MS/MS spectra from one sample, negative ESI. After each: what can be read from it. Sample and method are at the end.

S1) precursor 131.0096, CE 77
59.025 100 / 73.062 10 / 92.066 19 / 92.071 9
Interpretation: Ion C3H3N2O4-, likely [M-H]- of C3H4N2O4; structure open. Estimated probability 0.79. It comes off at 11.0 min.
Ranked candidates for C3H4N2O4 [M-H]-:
- 14% Oxaluric acid, NC(=O)NC(=O)C(=O)O
- 86% not listed

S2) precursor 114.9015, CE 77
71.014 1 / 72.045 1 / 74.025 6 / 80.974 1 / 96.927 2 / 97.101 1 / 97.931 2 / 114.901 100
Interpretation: Unassigned. It comes off at 11.0 min.

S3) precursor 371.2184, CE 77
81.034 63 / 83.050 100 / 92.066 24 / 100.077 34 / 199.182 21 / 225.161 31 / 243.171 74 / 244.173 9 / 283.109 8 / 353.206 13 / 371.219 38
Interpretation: Tentatively O=C(O)CCCCC(=O)NCCCCCCNC(=O)CCCCC(=O)O or a related isomer (C18H32N2O6, [M-H]-). Estimated probability 0.53. It comes off at 11.0 min.
Ranked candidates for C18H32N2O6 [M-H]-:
- 46% O=C(O)CCCCC(=O)NCCCCCCNC(=O)CCCCC(=O)O
- 54% not listed

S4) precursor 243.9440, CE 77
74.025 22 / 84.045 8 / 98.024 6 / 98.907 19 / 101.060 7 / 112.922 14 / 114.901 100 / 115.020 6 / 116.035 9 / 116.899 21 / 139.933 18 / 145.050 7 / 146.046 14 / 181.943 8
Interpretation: Mass differences fit C5H7NO3 to 114.901. It comes off at 11.1 min.

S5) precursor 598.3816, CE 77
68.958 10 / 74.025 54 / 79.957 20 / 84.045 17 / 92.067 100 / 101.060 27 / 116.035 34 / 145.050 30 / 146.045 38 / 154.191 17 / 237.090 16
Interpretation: Not annotated. It comes off at 11.2 min.

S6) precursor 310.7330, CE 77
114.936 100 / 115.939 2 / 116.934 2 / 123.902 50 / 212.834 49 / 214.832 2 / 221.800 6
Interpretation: Likely inorganic or metal-containing ion. Estimated probability 0.80. It comes off at 10.9 min.

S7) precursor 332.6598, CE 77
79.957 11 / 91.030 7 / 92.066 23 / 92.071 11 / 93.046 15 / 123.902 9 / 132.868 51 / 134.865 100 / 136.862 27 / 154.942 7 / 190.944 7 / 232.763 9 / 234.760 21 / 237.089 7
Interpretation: Likely inorganic or metal-containing ion. Estimated probability 0.80. It comes off at 11.0 min.

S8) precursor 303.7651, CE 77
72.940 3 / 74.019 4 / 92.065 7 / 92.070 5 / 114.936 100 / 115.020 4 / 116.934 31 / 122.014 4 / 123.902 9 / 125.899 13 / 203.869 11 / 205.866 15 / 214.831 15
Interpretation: Likely inorganic or metal-containing ion. Estimated probability 0.80. It comes off at 11.1 min.

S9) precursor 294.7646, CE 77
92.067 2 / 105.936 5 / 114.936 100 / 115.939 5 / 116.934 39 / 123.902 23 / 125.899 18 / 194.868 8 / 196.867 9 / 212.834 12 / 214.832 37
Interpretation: Likely inorganic or metal-containing ion. Estimated probability 0.80. It comes off at 10.9 min.

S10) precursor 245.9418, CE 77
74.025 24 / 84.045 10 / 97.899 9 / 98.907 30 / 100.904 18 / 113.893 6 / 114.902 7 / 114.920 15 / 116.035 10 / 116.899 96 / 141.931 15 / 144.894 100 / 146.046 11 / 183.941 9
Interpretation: Likely inorganic or metal-containing ion. Estimated probability 0.65. It comes off at 11.1 min.

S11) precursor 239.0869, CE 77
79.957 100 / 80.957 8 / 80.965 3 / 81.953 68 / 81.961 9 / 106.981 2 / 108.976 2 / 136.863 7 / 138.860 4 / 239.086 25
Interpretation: Likely inorganic or metal-containing ion. Estimated probability 0.80. It comes off at 10.9 min.

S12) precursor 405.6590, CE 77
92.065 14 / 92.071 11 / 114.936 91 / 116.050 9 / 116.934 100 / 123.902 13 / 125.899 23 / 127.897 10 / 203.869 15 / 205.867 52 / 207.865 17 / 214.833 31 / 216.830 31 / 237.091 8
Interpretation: Likely inorganic or metal-containing ion. Estimated probability 0.80. It comes off at 11.2 min.

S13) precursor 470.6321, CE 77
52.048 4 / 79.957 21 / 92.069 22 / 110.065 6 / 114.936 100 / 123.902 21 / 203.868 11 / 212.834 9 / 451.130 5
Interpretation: Likely inorganic or metal-containing ion. Estimated probability 0.80. It comes off at 11.1 min.

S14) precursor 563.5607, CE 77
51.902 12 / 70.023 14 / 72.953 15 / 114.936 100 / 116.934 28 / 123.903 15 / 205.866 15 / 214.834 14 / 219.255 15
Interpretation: Likely inorganic or metal-containing ion. Estimated probability 0.80. It comes off at 11.1 min.

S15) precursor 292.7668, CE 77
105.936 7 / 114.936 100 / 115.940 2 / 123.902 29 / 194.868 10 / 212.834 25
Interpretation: Likely inorganic or metal-containing ion. Estimated probability 0.80. It comes off at 11.0 min.

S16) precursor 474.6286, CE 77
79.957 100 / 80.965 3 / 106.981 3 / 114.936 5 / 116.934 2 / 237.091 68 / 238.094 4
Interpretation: Likely inorganic or metal-containing ion. Estimated probability 0.80. The spectrum may be mixed. It comes off at 10.9 min.

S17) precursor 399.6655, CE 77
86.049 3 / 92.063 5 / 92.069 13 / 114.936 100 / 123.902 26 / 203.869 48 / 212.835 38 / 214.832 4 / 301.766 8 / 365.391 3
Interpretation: Likely inorganic or metal-containing ion. Estimated probability 0.80. It comes off at 11.2 min.

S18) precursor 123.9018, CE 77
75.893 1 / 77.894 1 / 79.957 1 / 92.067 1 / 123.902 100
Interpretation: Likely inorganic or metal-containing ion. Estimated probability 0.65. It comes off at 11.1 min.

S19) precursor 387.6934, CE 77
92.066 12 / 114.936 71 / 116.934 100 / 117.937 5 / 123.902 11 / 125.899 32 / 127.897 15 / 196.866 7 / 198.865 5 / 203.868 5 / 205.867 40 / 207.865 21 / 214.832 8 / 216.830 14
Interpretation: Likely inorganic or metal-containing ion. Estimated probability 0.80. It comes off at 11.2 min.

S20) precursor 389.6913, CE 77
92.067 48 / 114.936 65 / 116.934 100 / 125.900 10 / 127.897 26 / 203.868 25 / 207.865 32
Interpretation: Likely inorganic or metal-containing ion. Estimated probability 0.65. It comes off at 11.2 min.

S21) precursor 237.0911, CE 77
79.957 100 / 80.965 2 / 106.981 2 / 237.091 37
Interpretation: Likely 4-(2-Hydroxyethyl)-1-piperazineethanesulfonic acid, O=S(=O)(O)CCN1CCN(CCO)CC1 or a close isomer (C8H18N2O4S, [M-H]-). Class: Diazinanes. Estimated probability 0.83. It comes off at 10.9 min.
Ranked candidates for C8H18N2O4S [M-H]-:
- 47% 4-(2-Hydroxyethyl)-1-piperazineethanesulfonic acid, O=S(=O)(O)CCN1CCN(CCO)CC1
- 53% not listed

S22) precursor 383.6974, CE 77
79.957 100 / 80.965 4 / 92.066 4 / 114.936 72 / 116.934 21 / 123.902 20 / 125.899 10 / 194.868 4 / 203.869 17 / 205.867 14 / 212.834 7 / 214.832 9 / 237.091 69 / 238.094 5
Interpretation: Likely inorganic or metal-containing ion. Estimated probability 0.65. It comes off at 10.9 min.

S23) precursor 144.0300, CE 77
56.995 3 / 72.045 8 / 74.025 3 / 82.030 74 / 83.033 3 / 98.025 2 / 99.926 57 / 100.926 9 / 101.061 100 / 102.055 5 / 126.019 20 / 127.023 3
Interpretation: Main product ions: 126.019 C5H4NO3-, 82.030 C4H4NO-, 72.045 C3H6NO-. Tentative composition C5H6NO4-. Some main peaks are unassigned, so the spectrum may be mixed. It comes off at 10.9 min.

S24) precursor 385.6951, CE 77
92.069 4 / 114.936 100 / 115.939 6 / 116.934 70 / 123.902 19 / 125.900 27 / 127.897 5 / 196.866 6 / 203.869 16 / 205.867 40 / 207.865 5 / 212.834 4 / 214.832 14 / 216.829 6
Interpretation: Likely inorganic or metal-containing ion. Estimated probability 0.80. It comes off at 11.2 min.

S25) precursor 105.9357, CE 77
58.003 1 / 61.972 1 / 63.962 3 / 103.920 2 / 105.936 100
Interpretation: Likely inorganic or metal-containing ion. Estimated probability 0.65. It comes off at 11.1 min.

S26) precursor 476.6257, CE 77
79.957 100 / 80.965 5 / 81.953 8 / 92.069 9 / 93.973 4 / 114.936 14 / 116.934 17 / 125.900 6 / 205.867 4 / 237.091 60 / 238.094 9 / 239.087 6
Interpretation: Likely inorganic or metal-containing ion. Estimated probability 0.80. It comes off at 11.0 min.

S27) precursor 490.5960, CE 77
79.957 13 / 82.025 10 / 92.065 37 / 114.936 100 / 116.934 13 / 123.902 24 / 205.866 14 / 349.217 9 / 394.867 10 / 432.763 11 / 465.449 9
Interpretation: Likely inorganic or metal-containing ion. Estimated probability 0.80. It comes off at 11.1 min.

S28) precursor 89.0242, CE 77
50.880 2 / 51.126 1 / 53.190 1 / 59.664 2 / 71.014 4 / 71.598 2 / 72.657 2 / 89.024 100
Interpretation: The ion is C3H5O3-. May be an in-source fragment. It comes off at 11.2 min.

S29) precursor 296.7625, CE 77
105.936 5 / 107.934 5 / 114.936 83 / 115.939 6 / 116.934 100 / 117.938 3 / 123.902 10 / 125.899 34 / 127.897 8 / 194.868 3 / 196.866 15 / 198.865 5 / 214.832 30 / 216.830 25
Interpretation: Likely inorganic or metal-containing ion. Estimated probability 0.80. It comes off at 11.2 min.

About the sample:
Instrument: Thermo Q Exactive Orbitrap
Sample: method: MS/MS negative mode; run type: pooled QC; chromatography: HILIC; SeQuant ZIC-pHILIC (150 x 4.2 mm, 5 um); material: Cultured cells
Project: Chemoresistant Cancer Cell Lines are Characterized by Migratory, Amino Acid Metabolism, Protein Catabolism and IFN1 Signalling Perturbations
